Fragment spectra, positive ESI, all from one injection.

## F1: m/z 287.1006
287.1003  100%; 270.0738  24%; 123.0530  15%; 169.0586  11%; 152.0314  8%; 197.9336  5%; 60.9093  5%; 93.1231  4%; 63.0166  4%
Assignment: Losses from the precursor: NH3 to 270.0738. Fragment formulas: 270.0738 C13H13NNaO4+, 169.0586 C5H10N2NaO3+, 152.0314 C5H7NNaO3+, 123.0530 C4H8N2NaO+. Likely Phenylacetylglutamine, NC(=O)CCC(NC(=O)Cc1ccccc1)C(=O)O (C13H16N2O4, [M+Na]+). Likely class: Carboxylic acids and derivatives. Retention time: 98 s.
Candidates for C13H16N2O4 [M+Na]+, with the chance of each: Phenylacetylglutamine, NC(=O)CCC(NC(=O)Cc1ccccc1)C(=O)O (79%); something else (21%)

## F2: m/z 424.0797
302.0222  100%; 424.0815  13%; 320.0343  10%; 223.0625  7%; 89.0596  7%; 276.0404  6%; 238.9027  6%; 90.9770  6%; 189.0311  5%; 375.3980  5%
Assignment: By mass alone: 89.0596 C4H9O2+. Formula candidates: C23H15NNaO6+ (72% of fragment height). Retention time: 176 s.

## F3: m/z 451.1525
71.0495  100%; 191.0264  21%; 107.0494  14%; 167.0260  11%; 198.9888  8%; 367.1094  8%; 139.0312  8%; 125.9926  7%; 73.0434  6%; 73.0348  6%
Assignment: Likely Empagliflozin, OCC1OC(c2ccc(Cl)c(Cc3ccc(OC4CCOC4)cc3)c2)C(O)C(O)C1O (C23H27ClO7, [M+H]+). Likely class: Organooxygen compounds. Retention time: 212 s.
Candidates for C23H27ClO7 [M+H]+, with the chance of each: Empagliflozin, OCC1OC(c2ccc(Cl)c(Cc3ccc(OC4CCOC4)cc3)c2)C(O)C(O)C1O (71%); OCC(O)C1OC(c2ccc(Cl)c(Cc3ccc(OC4CCOC4)cc3)c2)C(O)C1O (10%); something else (19%)

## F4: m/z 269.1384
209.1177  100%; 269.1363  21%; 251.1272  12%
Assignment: Losses from the precursor: H2O to 251.1272, C2H4O2 to 209.1177. Fragment formulas: 251.1272 C14H19O4+, 209.1177 C12H17O3+. Ion C14H21O5+, likely [M+H]+ of C14H20O5; structure open. Retention time: 227 s.
Candidates for C14H20O5 [M+H]+, with the chance of each: CCCCCc1oc(CCC(=O)O)c(C(=O)O)c1C (35%); 1-(2,4,5-trimethoxyphenyl)propyl acetate, CCC(OC(C)=O)c1cc(OC)c(OC)cc1OC (4%); something else (61%)

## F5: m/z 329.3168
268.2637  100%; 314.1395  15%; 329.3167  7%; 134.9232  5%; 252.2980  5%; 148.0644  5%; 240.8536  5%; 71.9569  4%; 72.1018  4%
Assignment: Ion formula probably C19H41N2O2+. Retention time: 277 s.
Candidates for C19H40N2O2 [M+H]+, with the chance of each: N,N-dimethyl-3-(tetradecanoylamino)propan-1-amine oxide, CCCCCCCCCCCCCC(=O)NCCC[N+](C)(C)[O-] (22%); something else (78%)

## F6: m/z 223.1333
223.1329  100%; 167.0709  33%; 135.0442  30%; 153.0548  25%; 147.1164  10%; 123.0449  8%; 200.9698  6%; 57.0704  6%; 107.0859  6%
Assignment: Losses from the precursor: C4H8 to 167.0709. Peaks explained: 167.0709 C9H11O3+, 153.0548 C8H9O3+, 147.1164 C11H15+, 135.0442 C8H7O2+. Ion C13H19O3+, likely [M+H]+ of C13H18O3; structure open. Retention time: 295 s.

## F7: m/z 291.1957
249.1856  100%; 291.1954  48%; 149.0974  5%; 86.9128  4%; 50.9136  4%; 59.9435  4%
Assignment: Losses from the precursor: C2H2O to 249.1856. Ion C18H27O3+, likely [M+H]+ of C18H26O3; structure open. Retention time: 298 s.
Candidates for C18H26O3 [M+H]+, with the chance of each: Inocoterone acetate, CCC1=C2CCC3(C)C(OC(C)=O)CCC3C2CCC1=O (26%); COc1cc(C)c(OC(C)=O)c2c1C(C)CCC2C(C)C (4%); something else (70%)

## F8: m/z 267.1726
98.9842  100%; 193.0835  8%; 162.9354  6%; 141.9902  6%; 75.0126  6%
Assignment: Ion C12H28O4P+, likely [M+H]+ of C12H27O4P; structure open. Likely class: Organic phosphoric acids and derivatives. Retention time: 307 s.
Candidates for C12H27O4P [M+H]+, with the chance of each: Tributyl phosphate, CCCCOP(=O)(OCCCC)OCCCC (31%); Triisobutyl phosphate, CC(C)COP(=O)(OCC(C)C)OCC(C)C (6%); something else (63%)

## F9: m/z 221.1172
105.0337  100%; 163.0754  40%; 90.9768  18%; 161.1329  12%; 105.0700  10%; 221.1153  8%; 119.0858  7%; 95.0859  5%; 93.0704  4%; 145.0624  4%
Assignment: Ion C13H17O3+, likely [M+H]+ of C13H16O3; structure open. Retention time: 322 s.

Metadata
Organism or sample type: Homo sapiens
Instrument: Q Exactive
Clinical group: osteoarthritis
Material: plasma
Data set: 05122022 Osteoarthritis plasma
